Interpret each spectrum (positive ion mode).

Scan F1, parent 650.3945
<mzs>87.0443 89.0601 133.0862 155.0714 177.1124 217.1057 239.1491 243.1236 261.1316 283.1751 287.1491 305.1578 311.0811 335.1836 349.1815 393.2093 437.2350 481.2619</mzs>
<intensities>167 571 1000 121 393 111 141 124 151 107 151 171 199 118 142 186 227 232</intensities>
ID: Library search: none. Formula: undetermined. By mass alone: 89.0601 C4H9O2+, 87.0443 C4H7O2+. Retention time: 232 s.

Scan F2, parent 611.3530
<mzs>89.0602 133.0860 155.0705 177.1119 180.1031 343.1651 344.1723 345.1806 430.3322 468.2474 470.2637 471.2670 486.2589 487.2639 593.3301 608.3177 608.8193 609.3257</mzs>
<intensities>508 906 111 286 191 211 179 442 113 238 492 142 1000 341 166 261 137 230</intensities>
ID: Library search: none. Formula: undetermined. By mass alone: 89.0602 C4H9O2+. Retention time: 230 s.

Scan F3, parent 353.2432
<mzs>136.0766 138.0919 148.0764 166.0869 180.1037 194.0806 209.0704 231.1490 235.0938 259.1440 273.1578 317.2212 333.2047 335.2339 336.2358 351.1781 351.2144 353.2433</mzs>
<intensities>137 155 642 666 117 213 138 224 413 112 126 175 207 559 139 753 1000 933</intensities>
<label>"C8H10NO+" "C8H12NO+" "C9H10NO+" "C9H12NO2+" "C10H14NO2+" "C10H12NO3+" "" "" "" "" "" "C19H29N2O2+ (2 H2O lost)" "" "C19H31N2O3+ (H2O lost)" "" "" "" "precursor"</label>
ID: C19H33N2O4+; most likely C19H32N2O4 as [M+H]+. No structure assigned. Likely class: Fatty Acyls. A better scan would help confirm this. (p = 0.87). Retention time: 231 s.

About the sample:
Organism: Homo sapiens
Acquired on: impact
Extract: methanol-water (1:1)
Material: feces
Method: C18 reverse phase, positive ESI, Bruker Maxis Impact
Clinical group: healthy
Data set: SEED Grants - - Fecal
